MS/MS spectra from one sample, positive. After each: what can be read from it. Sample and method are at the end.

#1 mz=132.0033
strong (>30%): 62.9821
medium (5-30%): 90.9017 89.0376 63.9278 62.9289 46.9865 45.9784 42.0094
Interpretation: Likely inorganic or metal-containing ion. Estimated probability 0.80. Eluted at 6.4 min.

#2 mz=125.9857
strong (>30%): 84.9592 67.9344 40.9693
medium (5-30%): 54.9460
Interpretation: Likely inorganic or metal-containing ion. Estimated probability 0.80. Eluted at 6.3 min.

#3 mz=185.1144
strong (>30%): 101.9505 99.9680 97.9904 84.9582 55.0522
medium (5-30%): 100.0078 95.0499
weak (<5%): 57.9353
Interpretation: Likely inorganic or metal-containing ion. A better scan would help confirm this. Estimated probability 0.78. Eluted at 6.4 min.

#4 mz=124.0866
strong (>30%): 42.0335 [C2H4N+]
medium (5-30%): 64.9696 55.0538 [C4H7+] 43.0168
Interpretation: Ion C6H10N3+, likely [M+H]+ of C6H9N3; structure open. Estimated probability 0.87. Eluted at 6.4 min.
Chance of each structure for C6H9N3 [M+H]+: (2-methyl-3,4-dihydro-2H-pyrrol-5-yl)cyanamide, CC1CCC(NC#N)=N1: 9%; 1-(cyclopropylmethyl)triazole, c1cn(CC2CC2)nn1: 4%; other: 87%

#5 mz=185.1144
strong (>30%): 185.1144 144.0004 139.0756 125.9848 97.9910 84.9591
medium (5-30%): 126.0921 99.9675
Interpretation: Likely inorganic or metal-containing ion. A better scan would help confirm this. Estimated probability 0.78. Eluted at 6.4 min.

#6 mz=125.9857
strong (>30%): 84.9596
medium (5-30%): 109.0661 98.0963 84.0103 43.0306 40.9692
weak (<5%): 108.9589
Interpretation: Likely inorganic or metal-containing ion. Estimated probability 0.80. Eluted at 6.4 min.

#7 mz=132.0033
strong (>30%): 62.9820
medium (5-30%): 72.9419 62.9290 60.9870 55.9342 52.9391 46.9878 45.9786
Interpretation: Likely inorganic or metal-containing ion. Estimated probability 0.80. Eluted at 6.4 min.

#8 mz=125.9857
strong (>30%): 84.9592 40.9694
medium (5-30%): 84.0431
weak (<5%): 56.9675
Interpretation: Likely inorganic or metal-containing ion. Estimated probability 0.80. Eluted at 6.4 min.

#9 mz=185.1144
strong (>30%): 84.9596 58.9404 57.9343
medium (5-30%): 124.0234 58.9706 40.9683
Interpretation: Likely inorganic or metal-containing ion. A better scan would help confirm this. Estimated probability 0.78. Eluted at 6.4 min.

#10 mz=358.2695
strong (>30%): 199.1802 [C11H23N2O+] 86.0961 [C5H12N+]
medium (5-30%): 246.1910 245.1834 157.0988
weak (<5%): 338.0110 329.0803 141.1010 138.0222 132.1025
Interpretation: Ion C18H36N3O4+, likely [M+H]+ of C18H35N3O4; structure open. A better scan would help confirm this. Estimated probability 0.93. Eluted at 6.4 min.
Chance of each structure for C18H35N3O4 [M+H]+: Leu-leu-leu, CC(C)CC(N)C(=O)NC(CC(C)C)C(=O)NC(CC(C)C)C(=O)O: 15%; Ile-Ile-Ile, CCC(C)C(N)C(=O)NC(C(=O)NC(C(=O)O)C(C)CC)C(C)CC: 3%; other: 82%

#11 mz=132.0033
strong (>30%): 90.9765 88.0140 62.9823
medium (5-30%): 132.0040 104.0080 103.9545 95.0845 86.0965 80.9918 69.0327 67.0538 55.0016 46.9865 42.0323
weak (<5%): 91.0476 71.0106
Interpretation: Probably not a sample metabolite as such: salt cluster ion, C3H4NO2Na2+. A better scan would help confirm this. Estimated probability 0.95. Eluted at 6.4 min.

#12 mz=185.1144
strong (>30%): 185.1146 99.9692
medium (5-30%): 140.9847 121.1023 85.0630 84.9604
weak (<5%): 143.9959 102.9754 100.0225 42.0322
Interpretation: Likely inorganic or metal-containing ion. A better scan would help confirm this. Estimated probability 0.78. Eluted at 6.4 min.

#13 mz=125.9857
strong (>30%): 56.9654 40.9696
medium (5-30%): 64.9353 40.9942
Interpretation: Likely inorganic or metal-containing ion. A better scan would help confirm this. Estimated probability 0.78. Eluted at 6.4 min.

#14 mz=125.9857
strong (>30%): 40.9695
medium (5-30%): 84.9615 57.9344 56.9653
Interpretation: Likely inorganic or metal-containing ion. Estimated probability 0.80. Eluted at 6.4 min.

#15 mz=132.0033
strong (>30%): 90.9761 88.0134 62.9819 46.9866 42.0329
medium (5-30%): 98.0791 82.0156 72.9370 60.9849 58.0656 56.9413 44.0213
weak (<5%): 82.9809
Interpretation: Likely inorganic or metal-containing ion. Estimated probability 0.80. Eluted at 6.4 min.

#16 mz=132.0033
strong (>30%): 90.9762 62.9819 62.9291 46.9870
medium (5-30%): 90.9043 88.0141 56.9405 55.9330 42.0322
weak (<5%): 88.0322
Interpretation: Likely inorganic or metal-containing ion. Estimated probability 0.80. Eluted at 6.3 min.

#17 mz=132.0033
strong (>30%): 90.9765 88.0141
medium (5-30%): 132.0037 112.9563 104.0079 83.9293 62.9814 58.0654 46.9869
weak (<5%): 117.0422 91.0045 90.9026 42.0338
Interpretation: Probably not a sample metabolite as such: salt cluster ion, C3H4NO2Na2+. A better scan would help confirm this. Estimated probability 0.95. Eluted at 6.3 min.

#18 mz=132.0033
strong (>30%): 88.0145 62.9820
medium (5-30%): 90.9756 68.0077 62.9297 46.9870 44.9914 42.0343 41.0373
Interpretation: Likely inorganic or metal-containing ion. Estimated probability 0.80. Eluted at 6.3 min.

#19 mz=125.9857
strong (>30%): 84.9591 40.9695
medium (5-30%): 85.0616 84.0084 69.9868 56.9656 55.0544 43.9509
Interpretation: Likely inorganic or metal-containing ion. Estimated probability 0.80. Eluted at 6.4 min.

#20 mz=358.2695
strong (>30%): 227.1755 [C12H23N2O2+] 199.1808 [C11H23N2O+] 86.0963 [C5H12N+]
medium (5-30%): 358.2715 [precursor] 245.1869 [C12H25N2O3+]
weak (<5%): 174.1483
Interpretation: Ion C18H36N3O4+, likely [M+H]+ of C18H35N3O4; structure open. Estimated probability 0.96. Eluted at 6.3 min.
Chance of each structure for C18H35N3O4 [M+H]+: Leu-leu-leu, CC(C)CC(N)C(=O)NC(CC(C)C)C(=O)NC(CC(C)C)C(=O)O: 17%; Ile-Ile-Ile, CCC(C)C(N)C(=O)NC(C(=O)NC(C(=O)O)C(C)CC)C(C)CC: 3%; other: 80%

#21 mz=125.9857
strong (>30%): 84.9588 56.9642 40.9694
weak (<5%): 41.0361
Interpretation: Likely inorganic or metal-containing ion. Estimated probability 0.80. Eluted at 6.3 min.

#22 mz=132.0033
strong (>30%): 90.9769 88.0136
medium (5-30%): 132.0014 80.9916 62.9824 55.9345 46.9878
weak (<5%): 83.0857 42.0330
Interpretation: Probably not a sample metabolite as such: salt cluster ion, C3H4NO2Na2+. A better scan would help confirm this. Estimated probability 0.95. Eluted at 6.4 min.

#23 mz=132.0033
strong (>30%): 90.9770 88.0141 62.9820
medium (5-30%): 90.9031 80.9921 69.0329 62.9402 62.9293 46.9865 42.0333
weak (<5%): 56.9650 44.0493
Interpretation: Probably not a sample metabolite as such: salt cluster ion, C3H4NO2Na2+. A better scan would help confirm this. Estimated probability 0.95. Eluted at 6.4 min.

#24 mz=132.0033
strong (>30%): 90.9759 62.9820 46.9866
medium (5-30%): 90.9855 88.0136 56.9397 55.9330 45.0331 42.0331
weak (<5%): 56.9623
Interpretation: Likely inorganic or metal-containing ion. Estimated probability 0.80. Eluted at 6.4 min.

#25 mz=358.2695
strong (>30%): 227.1756 [C12H23N2O2+] 199.1807 [C11H23N2O+]
medium (5-30%): 358.2701 [precursor] 340.2623 271.0572 245.1862 [C12H25N2O3+] 185.1285 [C9H17N2O2+] 132.1007 [C6H14NO2+] 86.0955 [C5H12N+]
weak (<5%): 200.1838 43.0528
Interpretation: Ion C18H36N3O4+, likely [M+H]+ of C18H35N3O4; structure open. Estimated probability 0.95. Eluted at 6.4 min.
Chance of each structure for C18H35N3O4 [M+H]+: Leu-leu-leu, CC(C)CC(N)C(=O)NC(CC(C)C)C(=O)NC(CC(C)C)C(=O)O: 17%; Ile-Ile-Ile, CCC(C)C(N)C(=O)NC(C(=O)NC(C(=O)O)C(C)CC)C(C)CC: 3%; other: 80%

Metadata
Organism or sample type: Aspergillus section Flavi
MS platform: Agilent Quadrupole Time-of-Flight LC/MS
Extract: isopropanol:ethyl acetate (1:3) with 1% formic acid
Material: agar culture plugs
Medium: Czapek yeast agar (CYA)
Time: 7 days
Study: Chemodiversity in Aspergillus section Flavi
